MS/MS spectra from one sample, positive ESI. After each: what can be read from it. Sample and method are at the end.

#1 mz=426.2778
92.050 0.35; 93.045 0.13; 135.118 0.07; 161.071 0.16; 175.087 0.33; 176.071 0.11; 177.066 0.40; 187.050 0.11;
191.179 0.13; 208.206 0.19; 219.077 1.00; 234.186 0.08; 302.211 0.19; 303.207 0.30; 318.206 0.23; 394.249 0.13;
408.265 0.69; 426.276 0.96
Tentative formulas, best first: C25H36N3O3+ (score 0.88, explains 100%). The first would be C25H35N3O3 as [M+H]+. Under C25H36N3O3+: assigned ions: 408.265 C25H34N3O2+, 394.249 C24H32N3O2+, 318.206 C19H28NO3+, 303.207 C18H27N2O2+, 302.211 C19H28NO2+, 234.186 C15H24NO+, 219.077 C11H11N2O3+, 208.206 C14H26N+, 191.179 C14H23+, 187.050 C10H7N2O2+, 177.066 C9H9N2O2+, 176.071 C10H10NO2+, 175.087 C10H11N2O+, 161.071 C9H9N2O+, 135.118 C10H15+, 93.045 C5H5N2+, 92.050 C6H6N+. Losses from the precursor: H2O to 408.265, CH4O to 394.249. Elutes at 3592 s.

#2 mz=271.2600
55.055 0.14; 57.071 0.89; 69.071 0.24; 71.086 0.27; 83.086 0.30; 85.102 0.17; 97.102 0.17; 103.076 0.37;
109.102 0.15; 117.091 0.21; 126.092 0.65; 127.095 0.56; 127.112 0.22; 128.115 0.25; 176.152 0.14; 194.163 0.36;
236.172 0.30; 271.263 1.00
By mass alone: 71.086 C5H11+, 69.071 C5H9+, 57.071 C4H9+. Elutes at 3593 s.

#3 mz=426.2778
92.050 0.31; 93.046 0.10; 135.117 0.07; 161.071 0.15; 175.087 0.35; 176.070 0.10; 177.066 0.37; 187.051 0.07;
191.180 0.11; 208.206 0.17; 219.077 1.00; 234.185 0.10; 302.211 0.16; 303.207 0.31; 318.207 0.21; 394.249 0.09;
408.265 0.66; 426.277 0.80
Tentative formulas, best first: C25H36N3O3+ (score 0.88, explains 100%). The first would be C25H35N3O3 as [M+H]+. Under C25H36N3O3+: peaks explained: 408.265 C25H34N3O2+, 394.249 C24H32N3O2+, 318.207 C19H28NO3+, 303.207 C18H27N2O2+, 302.211 C19H28NO2+, 234.185 C15H24NO+, 219.077 C11H11N2O3+, 208.206 C14H26N+, 191.180 C14H23+, 187.051 C10H7N2O2+, 177.066 C9H9N2O2+, 176.070 C10H10NO2+, 175.087 C10H11N2O+, 161.071 C9H9N2O+, 135.117 C10H15+, 93.046 C5H5N2+, 92.050 C6H6N+. Losses from the precursor: H2O to 408.265. Elutes at 3593 s.

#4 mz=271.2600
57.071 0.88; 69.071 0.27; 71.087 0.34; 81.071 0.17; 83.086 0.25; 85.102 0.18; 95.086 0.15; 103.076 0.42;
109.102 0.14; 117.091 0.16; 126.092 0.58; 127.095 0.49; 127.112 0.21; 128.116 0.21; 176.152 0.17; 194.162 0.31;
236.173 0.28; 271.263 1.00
By mass alone: 71.087 C5H11+, 69.071 C5H9+, 57.071 C4H9+. Elutes at 3595 s.

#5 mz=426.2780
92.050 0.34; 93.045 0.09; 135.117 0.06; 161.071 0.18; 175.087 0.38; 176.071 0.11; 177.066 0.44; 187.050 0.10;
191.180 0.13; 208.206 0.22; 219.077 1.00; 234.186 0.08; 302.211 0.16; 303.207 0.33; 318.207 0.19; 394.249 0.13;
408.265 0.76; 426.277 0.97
Tentative formulas, best first: C25H36N3O3+ (score 0.85, explains 100%). The first would be C25H35N3O3 as [M+H]+. Under C25H36N3O3+: assigned ions: 408.265 C25H34N3O2+, 394.249 C24H32N3O2+, 318.207 C19H28NO3+, 303.207 C18H27N2O2+, 302.211 C19H28NO2+, 234.186 C15H24NO+, 219.077 C11H11N2O3+, 208.206 C14H26N+, 191.180 C14H23+, 187.050 C10H7N2O2+, 177.066 C9H9N2O2+, 176.071 C10H10NO2+, 175.087 C10H11N2O+, 161.071 C9H9N2O+, 135.117 C10H15+, 93.045 C5H5N2+, 92.050 C6H6N+. Losses from the precursor: H2O to 408.265, CH4O to 394.249. Elutes at 3596 s.

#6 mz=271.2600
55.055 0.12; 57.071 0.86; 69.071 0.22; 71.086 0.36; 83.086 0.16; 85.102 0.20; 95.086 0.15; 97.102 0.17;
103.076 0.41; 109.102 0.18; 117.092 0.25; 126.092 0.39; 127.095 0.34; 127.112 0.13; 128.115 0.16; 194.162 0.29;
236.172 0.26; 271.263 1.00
By mass alone: 71.086 C5H11+, 69.071 C5H9+, 57.071 C4H9+, 55.055 C4H7+. Elutes at 3596 s.

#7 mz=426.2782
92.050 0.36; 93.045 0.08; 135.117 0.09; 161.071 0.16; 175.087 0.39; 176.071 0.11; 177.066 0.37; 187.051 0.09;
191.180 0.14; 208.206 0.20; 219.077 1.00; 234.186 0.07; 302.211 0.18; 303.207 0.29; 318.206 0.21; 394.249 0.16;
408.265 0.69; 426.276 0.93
Tentative formulas, best first: C25H36N3O3+ (score 0.87, explains 100%). The first would be C25H35N3O3 as [M+H]+. Under C25H36N3O3+: fragment formulas: 408.265 C25H34N3O2+, 394.249 C24H32N3O2+, 318.206 C19H28NO3+, 303.207 C18H27N2O2+, 302.211 C19H28NO2+, 234.186 C15H24NO+, 219.077 C11H11N2O3+, 208.206 C14H26N+, 191.180 C14H23+, 187.051 C10H7N2O2+, 177.066 C9H9N2O2+, 176.071 C10H10NO2+, 175.087 C10H11N2O+, 161.071 C9H9N2O+, 135.117 C10H15+, 93.045 C5H5N2+, 92.050 C6H6N+. Losses from the precursor: H2O to 408.265. Elutes at 3597 s.

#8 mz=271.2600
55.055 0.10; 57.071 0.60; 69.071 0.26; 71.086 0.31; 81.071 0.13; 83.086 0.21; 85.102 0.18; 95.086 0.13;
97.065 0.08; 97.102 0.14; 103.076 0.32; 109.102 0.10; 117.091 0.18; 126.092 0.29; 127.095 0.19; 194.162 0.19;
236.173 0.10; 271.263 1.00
By mass alone: 71.086 C5H11+, 69.071 C5H9+, 55.055 C4H7+. Elutes at 3598 s.

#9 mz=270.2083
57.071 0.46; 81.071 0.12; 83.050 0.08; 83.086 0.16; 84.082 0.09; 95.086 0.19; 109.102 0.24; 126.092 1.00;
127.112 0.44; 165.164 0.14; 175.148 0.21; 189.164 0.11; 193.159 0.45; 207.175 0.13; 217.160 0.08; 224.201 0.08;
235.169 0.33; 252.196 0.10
Likely formula C15H27NO3 ([M+H]+, ion C15H28NO3+). Elutes at 3599 s.
Peak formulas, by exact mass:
  57.071 C4H9+
  81.071 C6H9+
  83.050 C5H7O+
  83.086 C6H11+
  84.082 C5H10N+
  95.086 C7H11+
  109.102 C8H13+
  126.092 C7H12NO+
  127.112 C8H15O+
  165.164 C12H21+
  175.148 C13H19+ loss of C2H9NO3
  189.164 C14H21+ loss of CH7NO3
  193.159 C13H21O+ loss of C2H7NO2
  207.175 C14H23O+ loss of CH5NO2
  217.160 C15H21O+ loss of 2 H2O + NH3
  224.201 C14H26NO+ loss of CH2O2
  235.169 C15H23O2+ loss of H2O + NH3
  252.196 C15H26NO2+ loss of H2O

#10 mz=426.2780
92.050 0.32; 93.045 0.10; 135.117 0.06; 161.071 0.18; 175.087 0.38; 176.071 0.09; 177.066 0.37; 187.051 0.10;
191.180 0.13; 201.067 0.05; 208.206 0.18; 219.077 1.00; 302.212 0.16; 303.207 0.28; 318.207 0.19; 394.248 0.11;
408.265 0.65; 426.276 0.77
Ion formula probably C25H36N3O3+. This ion alone may not settle the call. Elutes at 3600 s.
Peak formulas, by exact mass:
  92.050 C6H6N+
  93.045 C5H5N2+
  135.117 C10H15+
  161.071 C9H9N2O+
  175.087 C10H11N2O+
  176.071 C10H10NO2+
  177.066 C9H9N2O2+
  187.051 C10H7N2O2+
  191.180 C14H23+
  201.067 C11H9N2O2+
  208.206 C14H26N+
  219.077 C11H11N2O3+
  302.212 C19H28NO2+
  303.207 C18H27N2O2+
  318.207 C19H28NO3+
  394.248 C24H32N3O2+ loss of CH4O
  408.265 C25H34N3O2+ loss of H2O
  426.276 C25H36N3O3+ precursor

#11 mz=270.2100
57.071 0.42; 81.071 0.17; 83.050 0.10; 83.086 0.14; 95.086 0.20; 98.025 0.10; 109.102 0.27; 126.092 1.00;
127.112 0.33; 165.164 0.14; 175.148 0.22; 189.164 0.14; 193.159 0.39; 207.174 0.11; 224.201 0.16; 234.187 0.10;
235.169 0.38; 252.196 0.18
Likely formula C15H27NO3 ([M+H]+, ion C15H28NO3+). Elutes at 3601 s.
Peak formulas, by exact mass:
  57.071 C4H9+
  81.071 C6H9+
  83.050 C5H7O+
  83.086 C6H11+
  95.086 C7H11+
  98.025 C4H4NO2+
  109.102 C8H13+
  126.092 C7H12NO+
  127.112 C8H15O+
  165.164 C12H21+
  175.148 C13H19+ loss of C2H9NO3
  189.164 C14H21+ loss of CH7NO3
  193.159 C13H21O+ loss of C2H7NO2
  207.174 C14H23O+ loss of CH5NO2
  224.201 C14H26NO+ loss of CH2O2
  234.187 C15H24NO+ loss of 2 H2O
  235.169 C15H23O2+ loss of H2O + NH3
  252.196 C15H26NO2+ loss of H2O

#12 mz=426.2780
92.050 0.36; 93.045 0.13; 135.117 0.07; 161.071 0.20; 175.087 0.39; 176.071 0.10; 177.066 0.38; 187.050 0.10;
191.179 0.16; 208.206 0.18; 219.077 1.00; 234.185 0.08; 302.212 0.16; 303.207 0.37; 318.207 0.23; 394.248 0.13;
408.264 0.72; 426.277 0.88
Tentative formulas, best first: C25H36N3O3+ (score 0.88, explains 100%). The first would be C25H35N3O3 as [M+H]+. Under C25H36N3O3+: peaks explained: 408.264 C25H34N3O2+, 394.248 C24H32N3O2+, 318.207 C19H28NO3+, 303.207 C18H27N2O2+, 302.212 C19H28NO2+, 234.185 C15H24NO+, 219.077 C11H11N2O3+, 208.206 C14H26N+, 191.179 C14H23+, 187.050 C10H7N2O2+, 177.066 C9H9N2O2+, 176.071 C10H10NO2+, 175.087 C10H11N2O+, 161.071 C9H9N2O+, 135.117 C10H15+, 93.045 C5H5N2+, 92.050 C6H6N+. Losses from the precursor: H2O to 408.264. Elutes at 3602 s.

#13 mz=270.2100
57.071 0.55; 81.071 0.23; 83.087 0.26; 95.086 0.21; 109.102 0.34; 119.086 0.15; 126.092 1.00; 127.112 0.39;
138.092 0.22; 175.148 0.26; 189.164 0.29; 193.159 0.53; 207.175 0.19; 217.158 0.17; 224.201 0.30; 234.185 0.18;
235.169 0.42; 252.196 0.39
Likely formula C15H27NO3 ([M+H]+, ion C15H28NO3+). Elutes at 3602 s.
Peak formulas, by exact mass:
  57.071 C4H9+
  81.071 C6H9+
  83.087 C6H11+
  95.086 C7H11+
  109.102 C8H13+
  119.086 C9H11+
  126.092 C7H12NO+
  127.112 C8H15O+
  138.092 C8H12NO+
  175.148 C13H19+ loss of C2H9NO3
  189.164 C14H21+ loss of CH7NO3
  193.159 C13H21O+ loss of C2H7NO2
  207.175 C14H23O+ loss of CH5NO2
  217.158 C15H21O+ loss of 2 H2O + NH3
  224.201 C14H26NO+ loss of CH2O2
  234.185 C15H24NO+ loss of 2 H2O
  235.169 C15H23O2+ loss of H2O + NH3
  252.196 C15H26NO2+ loss of H2O

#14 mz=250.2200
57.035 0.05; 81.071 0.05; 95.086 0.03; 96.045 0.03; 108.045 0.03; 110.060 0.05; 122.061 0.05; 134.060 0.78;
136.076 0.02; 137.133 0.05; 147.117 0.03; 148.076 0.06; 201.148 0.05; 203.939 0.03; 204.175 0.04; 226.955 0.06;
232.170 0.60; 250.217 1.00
No confident match or formula. Elutes at 3603 s.

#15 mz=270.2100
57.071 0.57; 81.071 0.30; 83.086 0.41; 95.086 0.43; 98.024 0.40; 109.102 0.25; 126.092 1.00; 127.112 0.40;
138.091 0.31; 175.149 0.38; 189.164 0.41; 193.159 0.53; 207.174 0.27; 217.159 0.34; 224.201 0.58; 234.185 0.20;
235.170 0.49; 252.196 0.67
Likely formula C15H27NO3 ([M+H]+, ion C15H28NO3+). Elutes at 3604 s.
Peak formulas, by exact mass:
  57.071 C4H9+
  81.071 C6H9+
  83.086 C6H11+
  95.086 C7H11+
  98.024 C4H4NO2+
  109.102 C8H13+
  126.092 C7H12NO+
  127.112 C8H15O+
  138.091 C8H12NO+
  175.149 C13H19+ loss of C2H9NO3
  189.164 C14H21+ loss of CH7NO3
  193.159 C13H21O+ loss of C2H7NO2
  207.174 C14H23O+ loss of CH5NO2
  217.159 C15H21O+ loss of 2 H2O + NH3
  224.201 C14H26NO+ loss of CH2O2
  234.185 C15H24NO+ loss of 2 H2O
  235.170 C15H23O2+ loss of H2O + NH3
  252.196 C15H26NO2+ loss of H2O

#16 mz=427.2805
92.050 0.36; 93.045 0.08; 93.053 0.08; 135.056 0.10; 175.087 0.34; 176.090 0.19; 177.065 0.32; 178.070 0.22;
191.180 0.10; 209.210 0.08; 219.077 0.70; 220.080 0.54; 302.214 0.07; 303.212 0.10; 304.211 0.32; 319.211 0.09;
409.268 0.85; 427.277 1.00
Losses from the precursor: H2O to 409.268. By mass alone: 92.050 C6H6N+. Elutes at 3604 s.

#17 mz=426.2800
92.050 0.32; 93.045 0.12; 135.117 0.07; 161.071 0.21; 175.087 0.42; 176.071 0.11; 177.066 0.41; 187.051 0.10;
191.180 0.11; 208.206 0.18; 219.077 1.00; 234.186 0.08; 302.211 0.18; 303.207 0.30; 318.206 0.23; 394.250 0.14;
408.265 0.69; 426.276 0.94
By mass alone: 135.117 C10H15+, 93.045 C5H5N2+, 92.050 C6H6N+. Elutes at 3605 s.

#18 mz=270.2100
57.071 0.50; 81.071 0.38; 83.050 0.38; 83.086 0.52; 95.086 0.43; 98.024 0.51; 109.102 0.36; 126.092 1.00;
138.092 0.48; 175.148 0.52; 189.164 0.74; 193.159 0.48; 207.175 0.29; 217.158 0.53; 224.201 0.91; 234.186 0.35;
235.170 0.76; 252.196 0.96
Ion formula probably C15H28NO3+. Elutes at 3605 s.
Peak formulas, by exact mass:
  57.071 C4H9+
  81.071 C6H9+
  83.050 C5H7O+
  83.086 C6H11+
  95.086 C7H11+
  98.024 C4H4NO2+
  109.102 C8H13+
  126.092 C7H12NO+
  138.092 C8H12NO+
  175.148 C13H19+ loss of C2H9NO3
  189.164 C14H21+ loss of CH7NO3
  193.159 C13H21O+ loss of C2H7NO2
  207.175 C14H23O+ loss of CH5NO2
  217.158 C15H21O+ loss of 2 H2O + NH3
  224.201 C14H26NO+ loss of CH2O2
  234.186 C15H24NO+ loss of 2 H2O
  235.170 C15H23O2+ loss of H2O + NH3
  252.196 C15H26NO2+ loss of H2O

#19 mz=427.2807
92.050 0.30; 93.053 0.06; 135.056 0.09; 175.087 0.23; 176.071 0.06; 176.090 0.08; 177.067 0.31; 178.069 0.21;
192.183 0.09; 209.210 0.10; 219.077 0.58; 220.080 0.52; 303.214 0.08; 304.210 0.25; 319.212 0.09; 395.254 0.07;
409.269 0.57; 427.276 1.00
Losses from the precursor: H2O to 409.269, CH4O to 395.254. By mass alone: 92.050 C6H6N+. Elutes at 3606 s.

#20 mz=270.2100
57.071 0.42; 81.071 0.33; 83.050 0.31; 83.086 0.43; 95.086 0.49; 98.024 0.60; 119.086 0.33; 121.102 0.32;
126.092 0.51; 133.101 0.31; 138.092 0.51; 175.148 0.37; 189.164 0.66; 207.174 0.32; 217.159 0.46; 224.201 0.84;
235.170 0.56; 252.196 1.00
Ion formula probably C15H28NO3+. Elutes at 3607 s.
Peak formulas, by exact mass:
  57.071 C4H9+
  81.071 C6H9+
  83.050 C5H7O+
  83.086 C6H11+
  95.086 C7H11+
  98.024 C4H4NO2+
  119.086 C9H11+
  121.102 C9H13+
  126.092 C7H12NO+
  133.101 C10H13+
  138.092 C8H12NO+
  175.148 C13H19+ loss of C2H9NO3
  189.164 C14H21+ loss of CH7NO3
  207.174 C14H23O+ loss of CH5NO2
  217.159 C15H21O+ loss of 2 H2O + NH3
  224.201 C14H26NO+ loss of CH2O2
  235.170 C15H23O2+ loss of H2O + NH3
  252.196 C15H26NO2+ loss of H2O

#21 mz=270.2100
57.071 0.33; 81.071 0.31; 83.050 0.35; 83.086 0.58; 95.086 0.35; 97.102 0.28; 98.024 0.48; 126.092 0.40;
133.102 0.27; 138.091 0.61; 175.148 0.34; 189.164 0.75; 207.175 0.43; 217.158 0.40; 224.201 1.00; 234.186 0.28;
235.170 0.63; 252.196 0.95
Ion formula probably C15H28NO3+. Elutes at 3608 s.
Peak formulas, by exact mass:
  81.071 C6H9+
  83.050 C5H7O+
  83.086 C6H11+
  95.086 C7H11+
  97.102 C7H13+
  98.024 C4H4NO2+
  126.092 C7H12NO+
  133.102 C10H13+
  138.091 C8H12NO+
  175.148 C13H19+ loss of C2H9NO3
  189.164 C14H21+ loss of CH7NO3
  207.175 C14H23O+ loss of CH5NO2
  217.158 C15H21O+ loss of 2 H2O + NH3
  224.201 C14H26NO+ loss of CH2O2
  234.186 C15H24NO+ loss of 2 H2O
  235.170 C15H23O2+ loss of H2O + NH3
  252.196 C15H26NO2+ loss of H2O

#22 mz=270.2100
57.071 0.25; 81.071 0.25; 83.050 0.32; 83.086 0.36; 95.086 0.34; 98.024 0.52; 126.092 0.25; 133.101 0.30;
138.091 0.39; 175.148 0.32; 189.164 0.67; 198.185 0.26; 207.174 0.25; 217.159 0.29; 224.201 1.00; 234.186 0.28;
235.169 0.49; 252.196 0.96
Ion formula probably C15H28NO3+. Elutes at 3610 s.
Peak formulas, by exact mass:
  57.071 C4H9+
  81.071 C6H9+
  83.050 C5H7O+
  83.086 C6H11+
  95.086 C7H11+
  98.024 C4H4NO2+
  126.092 C7H12NO+
  133.101 C10H13+
  138.091 C8H12NO+
  175.148 C13H19+ loss of C2H9NO3
  189.164 C14H21+ loss of CH7NO3
  198.185 C12H24NO+ loss of C3H4O2
  207.174 C14H23O+ loss of CH5NO2
  217.159 C15H21O+ loss of 2 H2O + NH3
  224.201 C14H26NO+ loss of CH2O2
  234.186 C15H24NO+ loss of 2 H2O
  235.169 C15H23O2+ loss of H2O + NH3
  252.196 C15H26NO2+ loss of H2O

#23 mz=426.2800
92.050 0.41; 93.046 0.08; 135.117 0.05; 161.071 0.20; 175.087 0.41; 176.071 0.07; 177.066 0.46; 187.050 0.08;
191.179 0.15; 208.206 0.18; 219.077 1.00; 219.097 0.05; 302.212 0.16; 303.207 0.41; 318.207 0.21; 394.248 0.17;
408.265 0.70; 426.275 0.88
By mass alone: 135.117 C10H15+, 92.050 C6H6N+. Elutes at 3611 s.

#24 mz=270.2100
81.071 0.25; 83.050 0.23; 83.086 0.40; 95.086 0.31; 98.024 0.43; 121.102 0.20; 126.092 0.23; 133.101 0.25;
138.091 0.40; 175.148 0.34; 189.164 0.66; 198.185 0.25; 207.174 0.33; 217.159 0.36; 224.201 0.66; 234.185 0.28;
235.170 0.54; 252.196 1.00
Ion formula probably C15H28NO3+. Elutes at 3611 s.
Peak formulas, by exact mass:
  81.071 C6H9+
  83.050 C5H7O+
  83.086 C6H11+
  95.086 C7H11+
  98.024 C4H4NO2+
  121.102 C9H13+
  126.092 C7H12NO+
  133.101 C10H13+
  138.091 C8H12NO+
  175.148 C13H19+ loss of C2H9NO3
  189.164 C14H21+ loss of CH7NO3
  198.185 C12H24NO+ loss of C3H4O2
  207.174 C14H23O+ loss of CH5NO2
  217.159 C15H21O+ loss of 2 H2O + NH3
  224.201 C14H26NO+ loss of CH2O2
  234.185 C15H24NO+ loss of 2 H2O
  235.170 C15H23O2+ loss of H2O + NH3
  252.196 C15H26NO2+ loss of H2O

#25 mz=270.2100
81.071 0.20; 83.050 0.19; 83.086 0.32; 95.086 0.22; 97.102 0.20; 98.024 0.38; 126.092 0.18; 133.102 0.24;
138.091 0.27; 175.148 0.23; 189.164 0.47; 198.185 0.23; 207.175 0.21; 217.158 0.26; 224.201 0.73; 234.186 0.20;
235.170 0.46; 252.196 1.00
Ion formula probably C15H28NO3+. Elutes at 3613 s.
Peak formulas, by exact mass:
  81.071 C6H9+
  83.050 C5H7O+
  83.086 C6H11+
  95.086 C7H11+
  97.102 C7H13+
  98.024 C4H4NO2+
  126.092 C7H12NO+
  133.102 C10H13+
  138.091 C8H12NO+
  175.148 C13H19+ loss of C2H9NO3
  189.164 C14H21+ loss of CH7NO3
  198.185 C12H24NO+ loss of C3H4O2
  207.175 C14H23O+ loss of CH5NO2
  217.158 C15H21O+ loss of 2 H2O + NH3
  224.201 C14H26NO+ loss of CH2O2
  234.186 C15H24NO+ loss of 2 H2O
  235.170 C15H23O2+ loss of H2O + NH3
  252.196 C15H26NO2+ loss of H2O

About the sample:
Organism or sample type: Streptomyces coelicolor
MS platform: Diones UltiMate 3000
Preparation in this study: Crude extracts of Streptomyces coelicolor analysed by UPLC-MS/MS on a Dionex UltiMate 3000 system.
Study: Streptomyces data August 2019
